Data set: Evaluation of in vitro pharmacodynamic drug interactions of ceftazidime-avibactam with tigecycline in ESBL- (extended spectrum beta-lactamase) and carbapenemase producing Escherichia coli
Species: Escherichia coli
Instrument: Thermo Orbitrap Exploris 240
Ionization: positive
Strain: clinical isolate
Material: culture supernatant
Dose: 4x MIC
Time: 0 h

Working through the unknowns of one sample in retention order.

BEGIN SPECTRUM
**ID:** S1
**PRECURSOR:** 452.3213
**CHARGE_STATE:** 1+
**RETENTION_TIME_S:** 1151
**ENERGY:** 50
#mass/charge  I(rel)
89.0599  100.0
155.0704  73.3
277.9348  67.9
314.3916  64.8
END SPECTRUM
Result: [M+NH4]+ of C22H42O8; best candidate, uncertain: Bis[2-(2-butoxyethoxy)ethyl] hexandioate, CCCCOCCOCCOC(=O)CCCCC(=O)OCCOCCOCCCC. This scan alone may not settle the call.
Chance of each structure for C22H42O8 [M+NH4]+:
- Bis[2-(2-butoxyethoxy)ethyl] hexandioate, CCCCOCCOCCOC(=O)CCCCC(=O)OCCOCCOCCCC, p=0.62
- bis[2-[2-(2-methylpropoxy)ethoxy]ethyl] hexanedioate, CC(C)COCCOCCOC(=O)CCCCC(=O)OCCOCCOCC(C)C, p=0.06
- bis[2-(2-butoxyethoxy)ethyl] 2-propylpropanedioate, CCCCOCCOCCOC(=O)C(CCC)C(=O)OCCOCCOCCCC, p=0.03
- not listed, p=0.29
Peak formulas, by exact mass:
- 89.0599 C4H9O2+
- 155.0704 C8H11O3+

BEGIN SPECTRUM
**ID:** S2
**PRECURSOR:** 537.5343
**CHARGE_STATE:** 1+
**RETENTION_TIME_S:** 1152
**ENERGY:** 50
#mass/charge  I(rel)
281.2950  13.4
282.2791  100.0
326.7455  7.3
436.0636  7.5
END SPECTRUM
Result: Tentatively N-[2-(hexadecanoylamino)ethyl]hexadecanamide, CCCCCCCCCCCCCCCC(=O)NCCNC(=O)CCCCCCCCCCCCCCC or a related isomer (C34H68N2O2, [M+H]+). Likely class: Fatty Acyls.
Chance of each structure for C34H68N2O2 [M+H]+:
- N-[2-(hexadecanoylamino)ethyl]hexadecanamide, CCCCCCCCCCCCCCCC(=O)NCCNC(=O)CCCCCCCCCCCCCCC, p=0.53
- 2-hexyl-N-[2-(2-hexyldecanoylamino)ethyl]decanamide, CCCCCCCCC(CCCCCC)C(=O)NCCNC(=O)C(CCCCCC)CCCCCCCC, p=0.08
- not listed, p=0.39
Peak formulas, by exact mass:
- 281.2950 C18H37N2+
- 282.2791 C18H36NO+

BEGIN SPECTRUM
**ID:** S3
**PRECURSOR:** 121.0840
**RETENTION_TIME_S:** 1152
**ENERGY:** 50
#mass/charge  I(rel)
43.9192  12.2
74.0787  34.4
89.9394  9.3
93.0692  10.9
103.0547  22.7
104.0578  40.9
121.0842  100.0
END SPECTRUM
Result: Ion formula C8H10N+; adduct and structure open. What was isolated is the M+1 isotope of that ion. The spectrum may be mixed.

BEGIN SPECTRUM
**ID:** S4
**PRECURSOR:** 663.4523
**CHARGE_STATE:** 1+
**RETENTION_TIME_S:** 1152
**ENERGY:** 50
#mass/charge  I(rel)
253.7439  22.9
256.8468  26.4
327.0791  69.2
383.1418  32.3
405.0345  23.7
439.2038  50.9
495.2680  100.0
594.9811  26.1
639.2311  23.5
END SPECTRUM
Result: Ion formula C42H64O4P+; adduct and structure open. This scan alone may not settle the call.

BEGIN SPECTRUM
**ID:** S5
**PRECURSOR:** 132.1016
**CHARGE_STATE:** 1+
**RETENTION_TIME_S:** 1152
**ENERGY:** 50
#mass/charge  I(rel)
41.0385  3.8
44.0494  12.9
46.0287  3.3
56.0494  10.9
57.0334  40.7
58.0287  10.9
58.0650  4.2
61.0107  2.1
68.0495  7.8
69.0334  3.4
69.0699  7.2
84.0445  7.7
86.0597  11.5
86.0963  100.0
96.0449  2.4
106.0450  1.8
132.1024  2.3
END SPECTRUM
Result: Likely Leucine, CC(C)CC(N)C(=O)O or a close isomer (C6H13NO2, [M+H]+). Likely class: Carboxylic acids and derivatives.
Chance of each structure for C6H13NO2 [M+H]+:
- Leucine, CC(C)CC(N)C(=O)O, p=0.83
- not listed, p=0.17
Peak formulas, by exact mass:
- 44.0494 C2H6N+ (loss of C4H8O2)
- 56.0494 C3H6N+ (loss of C3H8O2)
- 57.0334 C3H5O+ (loss of C3H9NO)
- 58.0287 C2H4NO+ (loss of C4H10O)
- 58.0650 C3H8N+ (loss of C3H6O2)
- 68.0495 C4H6N+ (loss of C2H8O2)
- 69.0699 C5H9+ (loss of CH5NO2)
- 84.0445 C4H6NO+ (loss of C2H8O)
- 86.0597 C4H8NO+ (loss of C2H6O)
- 86.0963 C5H12N+ (loss of CH2O2)
- 132.1024 C6H14NO2+ precursor

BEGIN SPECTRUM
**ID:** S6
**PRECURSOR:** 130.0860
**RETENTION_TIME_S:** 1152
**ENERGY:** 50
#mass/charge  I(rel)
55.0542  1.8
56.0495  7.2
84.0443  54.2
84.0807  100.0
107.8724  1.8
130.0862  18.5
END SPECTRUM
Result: [M+H]+ of C6H11NO2; best candidate, uncertain: Pipecolic acid, O=C(O)C1CCCCN1. Likely class: Carboxylic acids and derivatives.
Chance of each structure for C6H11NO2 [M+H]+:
- Pipecolic acid, O=C(O)C1CCCCN1, p=0.70
- not listed, p=0.30
Peak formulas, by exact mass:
- 56.0495 C3H6N+ (loss of C3H6O2)
- 84.0443 C4H6NO+ (loss of C2H6O)
- 84.0807 C5H10N+ (loss of CH2O2)
- 130.0862 C6H12NO2+ precursor

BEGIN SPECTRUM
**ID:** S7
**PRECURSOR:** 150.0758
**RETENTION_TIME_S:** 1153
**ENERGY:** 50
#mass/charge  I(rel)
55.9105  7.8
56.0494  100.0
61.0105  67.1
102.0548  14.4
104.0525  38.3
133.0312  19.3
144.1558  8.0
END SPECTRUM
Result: Likely formula C5H11NO4 ([M+H]+, ion C5H12NO4+). Much of the strong signal is not assigned to this ion. The spectrum may be mixed.

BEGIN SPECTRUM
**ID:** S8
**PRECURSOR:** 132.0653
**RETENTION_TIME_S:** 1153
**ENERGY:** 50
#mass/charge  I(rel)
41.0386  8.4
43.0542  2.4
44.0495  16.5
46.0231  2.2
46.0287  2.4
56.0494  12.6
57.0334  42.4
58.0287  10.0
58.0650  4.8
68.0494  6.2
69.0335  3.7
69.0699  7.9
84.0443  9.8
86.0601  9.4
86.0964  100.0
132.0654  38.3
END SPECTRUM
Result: Ion formula C5H10NO3+; adduct and structure open. The spectrum may be mixed.

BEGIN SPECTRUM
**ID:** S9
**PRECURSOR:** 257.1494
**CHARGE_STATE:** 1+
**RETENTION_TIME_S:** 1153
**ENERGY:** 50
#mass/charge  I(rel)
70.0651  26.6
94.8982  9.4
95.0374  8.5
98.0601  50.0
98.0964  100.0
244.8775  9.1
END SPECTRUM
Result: Likely formula C12H20N2O4 ([M+H]+, ion C12H21N2O4+). Likely class: Carboxylic acids and derivatives.
Chance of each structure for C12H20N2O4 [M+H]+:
- CCC(C)C(NC(=O)CN1CCCC1=O)C(=O)O, p=0.10
- CC(C)CC(NC(=O)C1CCCN1C=O)C(=O)O (in silico), p=0.06
- CCC(C)C(NC(=O)C1CCCN1C=O)C(=O)O (in silico), p=0.05
- CC(C)CC(NC(=O)CN1CCCC1=O)C(=O)O, p=0.03
- not listed, p=0.76
Peak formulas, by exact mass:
- 70.0651 C4H8N+
- 98.0601 C5H8NO+
- 98.0964 C6H12N+

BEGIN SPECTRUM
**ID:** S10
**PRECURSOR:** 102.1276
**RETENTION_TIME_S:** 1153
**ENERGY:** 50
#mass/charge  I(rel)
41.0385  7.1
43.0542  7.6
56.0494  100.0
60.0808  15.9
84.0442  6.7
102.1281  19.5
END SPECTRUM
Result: Likely formula C6H15N ([M+H]+, ion C6H16N+). The spectrum may be mixed.

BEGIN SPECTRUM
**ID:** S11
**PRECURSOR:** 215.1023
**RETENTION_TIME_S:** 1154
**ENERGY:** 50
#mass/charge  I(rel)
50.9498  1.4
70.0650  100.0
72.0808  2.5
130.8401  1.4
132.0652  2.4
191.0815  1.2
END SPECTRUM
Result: Likely formula C9H14N2O4 ([M+H]+, ion C9H15N2O4+). Likely class: Carboxylic acids and derivatives. The spectrum may be mixed.
Peak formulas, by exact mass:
- 70.0650 C4H8N+

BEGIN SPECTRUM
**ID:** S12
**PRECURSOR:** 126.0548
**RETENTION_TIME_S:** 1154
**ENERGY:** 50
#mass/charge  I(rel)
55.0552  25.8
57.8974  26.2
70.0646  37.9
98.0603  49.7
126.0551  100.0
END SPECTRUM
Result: Likely formula C6H7NO2 ([M+H]+, ion C6H8NO2+).
Chance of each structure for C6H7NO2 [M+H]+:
- 2,3-dihydropyridin-6-yl formate, O=COC1=NCCC=C1, p=0.20
- 5-[(E)-prop-1-enyl]-1,2-oxazol-3-one, CC=Cc1cc(=O)[nH]o1, p=0.08
- 3-azabicyclo[3.2.0]heptane-2,4-dione, O=C1NC(=O)C2CCC12, p=0.06
- not listed, p=0.66
Peak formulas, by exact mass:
- 70.0646 C4H8N+ (loss of C2O2)
- 98.0603 C5H8NO+ (loss of CO)
- 126.0551 C6H8NO2+ precursor

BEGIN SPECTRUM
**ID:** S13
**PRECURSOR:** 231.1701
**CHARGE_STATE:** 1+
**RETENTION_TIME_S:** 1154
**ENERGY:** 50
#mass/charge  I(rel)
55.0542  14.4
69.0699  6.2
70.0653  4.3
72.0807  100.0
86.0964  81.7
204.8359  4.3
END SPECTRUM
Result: Tentatively ValylIsoleucine, CCC(C)C(NC(=O)C(N)C(C)C)C(=O)O or a related isomer (C11H22N2O3, [M+H]+). Likely class: Carboxylic acids and derivatives.
Peak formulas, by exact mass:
- 55.0542 C4H7+
- 69.0699 C5H9+
- 70.0653 C4H8N+
- 72.0807 C4H10N+
- 86.0964 C5H12N+

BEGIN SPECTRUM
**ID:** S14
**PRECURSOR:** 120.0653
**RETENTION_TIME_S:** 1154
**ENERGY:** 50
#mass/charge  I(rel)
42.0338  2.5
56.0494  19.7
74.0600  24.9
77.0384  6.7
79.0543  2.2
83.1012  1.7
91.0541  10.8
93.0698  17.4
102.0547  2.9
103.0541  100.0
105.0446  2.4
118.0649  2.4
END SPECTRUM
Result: Ion formula C4H10NO3+; adduct and structure open.

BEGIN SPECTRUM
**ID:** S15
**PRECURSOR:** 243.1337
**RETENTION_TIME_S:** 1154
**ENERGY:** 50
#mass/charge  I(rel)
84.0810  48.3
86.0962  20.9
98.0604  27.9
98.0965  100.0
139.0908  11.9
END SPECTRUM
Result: Best ion formula, uncertain: C11H19N2O4+.
Peak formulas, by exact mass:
- 84.0810 C5H10N+
- 86.0962 C5H12N+
- 98.0604 C5H8NO+
- 98.0965 C6H12N+

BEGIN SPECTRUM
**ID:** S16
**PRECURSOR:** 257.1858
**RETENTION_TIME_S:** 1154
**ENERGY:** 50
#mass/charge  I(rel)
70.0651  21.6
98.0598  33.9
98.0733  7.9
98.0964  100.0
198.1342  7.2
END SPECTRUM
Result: Best ion formula, uncertain: C13H25N2O3+. The spectrum may be mixed.
Peak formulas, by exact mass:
- 70.0651 C4H8N+
- 98.0598 C5H8NO+
- 98.0964 C6H12N+

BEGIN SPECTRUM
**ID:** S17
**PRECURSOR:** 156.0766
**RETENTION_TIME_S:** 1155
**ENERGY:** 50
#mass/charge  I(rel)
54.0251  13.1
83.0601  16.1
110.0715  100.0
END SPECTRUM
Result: Likely formula C6H9N3O2 ([M+H]+, ion C6H10N3O2+).
Chance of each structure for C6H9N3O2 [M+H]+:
- histidine, NC(Cc1c[nH]cn1)C(=O)O, p=0.37
- 2-(3-amino-1H-pyrazol-5-yl)ethyl formate, Nc1cc(CCOC=O)[nH]n1, p=0.03
- not listed, p=0.60
Peak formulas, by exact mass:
- 83.0601 C4H7N2+ (loss of C2H3NO2)
- 110.0715 C5H8N3+ (loss of CH2O2)

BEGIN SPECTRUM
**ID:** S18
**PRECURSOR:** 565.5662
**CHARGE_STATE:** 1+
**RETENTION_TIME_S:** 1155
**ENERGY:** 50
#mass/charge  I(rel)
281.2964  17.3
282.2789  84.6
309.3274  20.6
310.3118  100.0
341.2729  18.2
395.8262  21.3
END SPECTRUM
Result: Ion formula C36H73N2O2+; adduct and structure open. This scan alone may not settle the call.

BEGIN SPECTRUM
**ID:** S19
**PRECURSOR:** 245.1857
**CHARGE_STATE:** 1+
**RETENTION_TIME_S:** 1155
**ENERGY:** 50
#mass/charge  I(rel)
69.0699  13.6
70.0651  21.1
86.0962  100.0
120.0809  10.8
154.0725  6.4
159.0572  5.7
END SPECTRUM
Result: Tentatively H-Leu-Ile-OH, CCC(C)C(NC(=O)C(N)CC(C)C)C(=O)O or a related isomer (C12H24N2O3, [M+H]+). Likely class: Carboxylic acids and derivatives.
Peak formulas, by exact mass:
- 69.0699 C5H9+
- 70.0651 C4H8N+
- 86.0962 C5H12N+
- 120.0809 C8H10N+

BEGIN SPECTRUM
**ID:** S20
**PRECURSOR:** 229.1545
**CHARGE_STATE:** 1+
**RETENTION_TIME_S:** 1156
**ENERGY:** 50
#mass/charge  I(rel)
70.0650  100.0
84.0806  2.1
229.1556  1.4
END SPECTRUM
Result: Best ion formula, uncertain: C11H21N2O3+.
Chance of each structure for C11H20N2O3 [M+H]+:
- Pro-ile, CCC(C)C(NC(=O)C1CCCN1)C(=O)O, p=0.11
- not listed, p=0.89
Peak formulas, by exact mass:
- 70.0650 C4H8N+
- 229.1556 C11H21N2O3+ precursor

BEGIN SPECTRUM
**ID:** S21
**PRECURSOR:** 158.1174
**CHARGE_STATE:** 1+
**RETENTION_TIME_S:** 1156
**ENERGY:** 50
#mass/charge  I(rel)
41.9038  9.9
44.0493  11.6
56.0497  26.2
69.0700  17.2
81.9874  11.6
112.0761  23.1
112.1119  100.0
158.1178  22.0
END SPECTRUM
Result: Likely formula C8H15NO2 ([M+H]+, ion C8H16NO2+). Likely class: Carboxylic acids and derivatives.
Chance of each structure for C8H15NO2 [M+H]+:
- 2-(ethenylamino)-4-methylpentanoic acid, C=CNC(CC(C)C)C(=O)O, p=0.18
- 2-methyl-4-(2-methylpropyl)-1,3-oxazolidin-5-one, CC(C)CC1NC(C)OC1=O, p=0.09
- 2-(pentylideneamino)propanoic acid, CCCCC=NC(C)C(=O)O, p=0.06
- C=CNC(C(=O)O)C(C)CC (in silico), p=0.05
- not listed, p=0.62
Peak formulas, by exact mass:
- 44.0493 C2H6N+
- 56.0497 C3H6N+
- 69.0700 C5H9+ (loss of C3H7NO2)
- 112.0761 C6H10NO+ (loss of C2H6O)
- 112.1119 C7H14N+ (loss of CH2O2)
- 158.1178 C8H16NO2+ precursor

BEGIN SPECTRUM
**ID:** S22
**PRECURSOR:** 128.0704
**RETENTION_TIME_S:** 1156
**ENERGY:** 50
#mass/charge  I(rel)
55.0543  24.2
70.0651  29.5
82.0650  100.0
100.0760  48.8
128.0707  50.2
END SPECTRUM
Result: Likely formula C6H9NO2 ([M+H]+, ion C6H10NO2+).
Peak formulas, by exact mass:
- 55.0543 C4H7+ (loss of C2H3NO2)
- 70.0651 C4H8N+ (loss of C2H2O2)
- 82.0650 C5H8N+ (loss of CH2O2)
- 100.0760 C5H10NO+ (loss of CO)
- 128.0707 C6H10NO2+ precursor

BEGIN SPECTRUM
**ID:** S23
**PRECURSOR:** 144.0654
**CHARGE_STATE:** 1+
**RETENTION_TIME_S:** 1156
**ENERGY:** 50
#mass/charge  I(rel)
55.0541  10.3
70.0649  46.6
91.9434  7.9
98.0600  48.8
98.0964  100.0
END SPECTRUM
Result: Likely formula C6H9NO3 ([M+H]+, ion C6H10NO3+).
Peak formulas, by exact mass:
- 55.0541 C4H7+ (loss of C2H3NO3)
- 70.0649 C4H8N+ (loss of C2H2O3)
- 98.0600 C5H8NO+ (loss of CH2O2)

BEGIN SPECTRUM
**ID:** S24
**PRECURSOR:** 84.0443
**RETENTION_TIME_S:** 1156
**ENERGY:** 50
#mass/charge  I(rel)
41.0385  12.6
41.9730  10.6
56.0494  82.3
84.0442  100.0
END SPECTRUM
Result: Likely formula C4H5NO ([M+H]+, ion C4H6NO+). The spectrum may be mixed.
Peak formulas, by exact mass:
- 41.0385 C3H5+ (loss of HNCO)
- 56.0494 C3H6N+ (loss of CO)
- 84.0442 C4H6NO+ precursor

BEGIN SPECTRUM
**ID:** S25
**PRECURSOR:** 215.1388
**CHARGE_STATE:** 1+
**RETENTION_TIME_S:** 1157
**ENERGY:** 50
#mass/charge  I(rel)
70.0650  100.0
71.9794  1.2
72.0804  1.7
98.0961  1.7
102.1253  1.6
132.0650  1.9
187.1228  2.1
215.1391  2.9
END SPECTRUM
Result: Likely H-Pro-Val-OH, CC(C)C(NC(=O)C1CCCN1)C(=O)O or a close isomer (C10H18N2O3, [M+H]+). Likely class: Carboxylic acids and derivatives.
Chance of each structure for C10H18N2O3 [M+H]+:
- H-Pro-Val-OH, CC(C)C(NC(=O)C1CCCN1)C(=O)O, p=0.77
- not listed, p=0.23
Peak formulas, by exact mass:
- 70.0650 C4H8N+
- 215.1391 C10H19N2O3+ precursor
